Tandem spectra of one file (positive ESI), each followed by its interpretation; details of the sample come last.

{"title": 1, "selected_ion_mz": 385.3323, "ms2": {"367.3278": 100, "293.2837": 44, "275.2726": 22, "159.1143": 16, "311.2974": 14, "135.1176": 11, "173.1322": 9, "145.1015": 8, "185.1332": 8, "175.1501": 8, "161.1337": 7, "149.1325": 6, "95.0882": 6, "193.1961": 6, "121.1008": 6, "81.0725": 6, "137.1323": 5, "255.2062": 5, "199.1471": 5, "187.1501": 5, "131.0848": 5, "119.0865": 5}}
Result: Low-mass fragments fit 173.1322 C13H17+, 161.1337 C12H17+, 149.1325 C11H17+, 145.1015 C11H13+, 137.1323 C10H17+, 135.1176 C10H15+, 121.1008 C9H13+. Observed at 3.9 min.

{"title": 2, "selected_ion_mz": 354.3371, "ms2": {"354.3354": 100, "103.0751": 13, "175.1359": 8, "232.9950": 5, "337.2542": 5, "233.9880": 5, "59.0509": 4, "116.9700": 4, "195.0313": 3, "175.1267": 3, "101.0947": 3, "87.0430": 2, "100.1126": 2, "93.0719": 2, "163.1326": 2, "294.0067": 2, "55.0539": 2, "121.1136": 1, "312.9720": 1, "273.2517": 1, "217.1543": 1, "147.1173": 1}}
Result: Best ion formula, uncertain: C22H44NO2+. This scan alone may not settle the call. Observed at 3.7 min.

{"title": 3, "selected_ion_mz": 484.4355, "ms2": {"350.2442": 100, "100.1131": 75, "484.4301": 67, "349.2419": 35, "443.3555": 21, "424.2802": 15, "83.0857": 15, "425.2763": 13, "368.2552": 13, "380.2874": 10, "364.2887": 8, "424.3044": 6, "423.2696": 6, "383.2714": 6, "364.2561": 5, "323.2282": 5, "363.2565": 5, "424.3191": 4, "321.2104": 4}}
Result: Low-mass fragments fit 100.1131 C6H14N+, 83.0857 C6H11+. Observed at 3.9 min.

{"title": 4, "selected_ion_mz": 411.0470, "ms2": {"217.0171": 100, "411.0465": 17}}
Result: Formula candidates: C16H15N2O9S+, score 0.11. Observed at 3.8 min.

{"title": 5, "selected_ion_mz": 832.5687, "ms2": {"832.5681": [100, "C44H83NO11P+ (precursor)"], "478.3276": [14, "C24H49NO6P+"], "184.0727": [11, "C5H15NO4P+"], "814.5528": 10, "796.5403": 2, "829.8948": 1, "796.5005": 1, "496.3394": [1, "C24H51NO7P+"]}}
Result: Likely formula C44H82NO11P ([M+H]+, ion C44H83NO11P+). Likely class: Glycerophospholipids. Estimated probability 0.79. Observed at 3.8 min.
Ranked candidates for C44H82NO11P [M+H]+: 0.12 p-isopgf2-pc, CCCCCCCCCCCCCCCC(=O)OCC(COP(=O)([O-])OCC[N+](C)(C)C)OC(=O)CCCC=CCC1C(O)CC(O)C1C=CC(O)CCCCC; 0.04 CCCCCCCCCCCCCCCC(=O)OC(COC(=O)CCCCCCC1C(O)CC(=O)C1C=CC(O)CCCCC)COP(=O)([O-])OCC[N+](C)(C)C; 0.84 none of these

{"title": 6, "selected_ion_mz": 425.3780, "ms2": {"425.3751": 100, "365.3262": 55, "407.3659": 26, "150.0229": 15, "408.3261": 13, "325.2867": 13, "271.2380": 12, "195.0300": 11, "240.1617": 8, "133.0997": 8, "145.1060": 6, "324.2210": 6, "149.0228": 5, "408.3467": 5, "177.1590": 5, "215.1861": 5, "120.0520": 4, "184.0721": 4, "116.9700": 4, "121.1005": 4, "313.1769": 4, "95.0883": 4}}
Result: Low-mass fragments fit 121.1005 C9H13+. Observed at 3.6 min.

{"title": 7, "selected_ion_mz": 746.5303, "ms2": {"746.5318": [100, "C40H77NO9P+ (precursor)"], "728.5247": [29, "C40H75NO8P+ (H2O lost)"], "184.0735": [28, "C5H15NO4P+"]}}
Result: A weak lead: PC 32:2;O, C40H76NO9P, [M+H]+. Estimated probability 0.70. Observed at 4.0 min.

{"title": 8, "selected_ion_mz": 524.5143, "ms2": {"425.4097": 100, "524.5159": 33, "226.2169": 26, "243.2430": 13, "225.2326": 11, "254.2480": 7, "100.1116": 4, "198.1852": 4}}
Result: Formula candidates: C32H66N3O2+, score 0.35. Observed at 4.3 min.

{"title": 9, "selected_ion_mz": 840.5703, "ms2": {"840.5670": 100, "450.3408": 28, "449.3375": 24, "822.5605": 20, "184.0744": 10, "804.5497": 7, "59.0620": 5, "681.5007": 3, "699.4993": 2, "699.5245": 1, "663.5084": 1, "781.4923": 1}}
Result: Losses from the precursor: H2O to 822.5605, 2 H2O to 804.5497. Observed at 4.1 min.

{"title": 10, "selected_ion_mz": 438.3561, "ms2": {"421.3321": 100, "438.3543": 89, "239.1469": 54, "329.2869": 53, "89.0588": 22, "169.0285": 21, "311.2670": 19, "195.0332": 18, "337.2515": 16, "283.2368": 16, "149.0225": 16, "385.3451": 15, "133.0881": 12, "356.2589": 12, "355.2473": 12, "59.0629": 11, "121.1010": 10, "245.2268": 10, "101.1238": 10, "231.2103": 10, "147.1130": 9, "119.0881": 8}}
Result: Losses from the precursor: NH3 to 421.3321. Low-mass fragments fit 147.1130 C6H15N2O2+, 121.1010 C9H13+. Observed at 3.5 min.

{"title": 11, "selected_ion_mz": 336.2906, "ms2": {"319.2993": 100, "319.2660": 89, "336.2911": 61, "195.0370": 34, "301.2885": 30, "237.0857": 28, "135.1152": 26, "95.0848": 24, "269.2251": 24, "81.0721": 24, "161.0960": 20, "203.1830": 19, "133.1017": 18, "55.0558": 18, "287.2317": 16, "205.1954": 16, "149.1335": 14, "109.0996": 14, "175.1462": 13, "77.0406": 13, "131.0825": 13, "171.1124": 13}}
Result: Losses from the precursor: NH3 to 319.2660. Low-mass fragments fit 149.1335 C11H17+, 133.1017 C10H13+. Observed at 4.1 min.

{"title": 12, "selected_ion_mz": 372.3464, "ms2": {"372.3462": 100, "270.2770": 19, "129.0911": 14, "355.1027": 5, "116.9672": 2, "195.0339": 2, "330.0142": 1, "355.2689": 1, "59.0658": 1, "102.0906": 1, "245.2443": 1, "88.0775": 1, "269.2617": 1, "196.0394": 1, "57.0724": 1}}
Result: Best ion formula, uncertain: C22H46NO3+. The call may need more than this one scan. Observed at 4.0 min.

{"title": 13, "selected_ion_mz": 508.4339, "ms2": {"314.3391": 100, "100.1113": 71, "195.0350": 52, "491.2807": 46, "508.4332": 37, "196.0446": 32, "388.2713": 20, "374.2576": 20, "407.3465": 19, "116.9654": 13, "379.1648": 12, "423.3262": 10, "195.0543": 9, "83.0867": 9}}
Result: Low-mass fragments fit 100.1113 C6H14N+, 83.0867 C6H11+. Observed at 3.5 min.

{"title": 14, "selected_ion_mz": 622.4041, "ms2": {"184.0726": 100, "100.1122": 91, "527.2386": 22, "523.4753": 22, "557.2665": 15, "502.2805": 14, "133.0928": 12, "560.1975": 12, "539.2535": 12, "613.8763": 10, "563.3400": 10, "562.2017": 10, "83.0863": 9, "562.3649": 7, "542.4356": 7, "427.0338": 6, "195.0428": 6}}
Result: Low-mass fragments fit 100.1122 C6H14N+, 83.0863 C6H11+. Observed at 3.9 min.

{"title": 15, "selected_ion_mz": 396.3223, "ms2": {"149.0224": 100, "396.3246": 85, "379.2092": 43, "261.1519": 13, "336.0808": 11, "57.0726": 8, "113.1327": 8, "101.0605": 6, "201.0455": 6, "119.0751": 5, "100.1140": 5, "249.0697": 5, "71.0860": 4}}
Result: Low-mass fragments fit 113.1327 C8H17+, 101.0605 C5H9O2+. Observed at 3.7 min.

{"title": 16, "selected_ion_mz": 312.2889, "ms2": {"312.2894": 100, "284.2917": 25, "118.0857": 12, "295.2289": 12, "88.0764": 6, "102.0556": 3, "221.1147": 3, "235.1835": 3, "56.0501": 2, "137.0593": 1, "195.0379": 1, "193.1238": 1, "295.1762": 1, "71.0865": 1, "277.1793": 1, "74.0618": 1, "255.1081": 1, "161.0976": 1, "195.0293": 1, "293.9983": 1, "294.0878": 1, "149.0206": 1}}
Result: Low-mass fragments fit 118.0857 C5H12NO2+, 102.0556 C4H8NO2+, 88.0764 C4H10NO+, 71.0865 C5H11+, 56.0501 C3H6N+. Observed at 3.6 min.

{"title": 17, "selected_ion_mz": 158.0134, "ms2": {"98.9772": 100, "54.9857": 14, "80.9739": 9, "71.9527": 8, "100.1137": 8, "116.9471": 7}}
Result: Likely inorganic or metal-containing ion. Estimated probability 0.80. Observed at 3.7 min.

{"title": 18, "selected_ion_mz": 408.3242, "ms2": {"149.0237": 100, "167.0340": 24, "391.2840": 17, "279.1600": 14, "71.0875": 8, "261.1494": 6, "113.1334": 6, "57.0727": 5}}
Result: Low-mass fragments fit 113.1334 C8H17+. Formula candidates: C21H47NO4P+, score 0.41. Observed at 4.1 min.

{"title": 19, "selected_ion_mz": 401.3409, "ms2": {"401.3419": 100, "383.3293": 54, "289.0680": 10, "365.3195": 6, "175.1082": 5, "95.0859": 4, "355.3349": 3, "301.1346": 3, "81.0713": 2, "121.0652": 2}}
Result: Losses from the precursor: 2 H2O to 365.3195. Formula candidates: C27H45O2+, score 0.94. Assuming C27H45O2+: peaks explained: 383.3293 C27H43O+, 365.3195 C27H41+, 355.3349 C26H43+, 121.0652 C8H9O+, 95.0859 C7H11+. Observed at 3.6 min.

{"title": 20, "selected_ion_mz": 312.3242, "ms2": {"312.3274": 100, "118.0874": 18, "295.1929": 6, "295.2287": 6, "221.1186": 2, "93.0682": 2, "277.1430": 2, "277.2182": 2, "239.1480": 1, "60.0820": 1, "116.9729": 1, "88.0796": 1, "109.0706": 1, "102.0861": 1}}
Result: Best ion formula, uncertain: C20H42NO+. The call may need more than this one scan. Observed at 4.1 min.

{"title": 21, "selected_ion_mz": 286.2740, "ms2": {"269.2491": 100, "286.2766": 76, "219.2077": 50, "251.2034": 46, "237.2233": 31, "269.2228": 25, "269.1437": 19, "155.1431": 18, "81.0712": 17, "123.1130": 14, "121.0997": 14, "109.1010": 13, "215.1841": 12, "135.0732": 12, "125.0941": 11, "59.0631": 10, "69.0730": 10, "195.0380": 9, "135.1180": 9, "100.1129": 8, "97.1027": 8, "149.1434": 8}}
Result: Composition C17H36NO2+; not identified further. Observed at 3.9 min.

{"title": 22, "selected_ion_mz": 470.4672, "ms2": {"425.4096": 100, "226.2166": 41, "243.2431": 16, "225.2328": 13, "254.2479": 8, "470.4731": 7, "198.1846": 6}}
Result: Losses from the precursor: C2H7N to 425.4096. Formula candidates: C28H60N3O2+, score 0.20. Observed at 4.3 min.

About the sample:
Sample origin: Homo sapiens
Method: positive mode QTOF
Strain: Huh-7
Material: cultured liver cells
Dataset: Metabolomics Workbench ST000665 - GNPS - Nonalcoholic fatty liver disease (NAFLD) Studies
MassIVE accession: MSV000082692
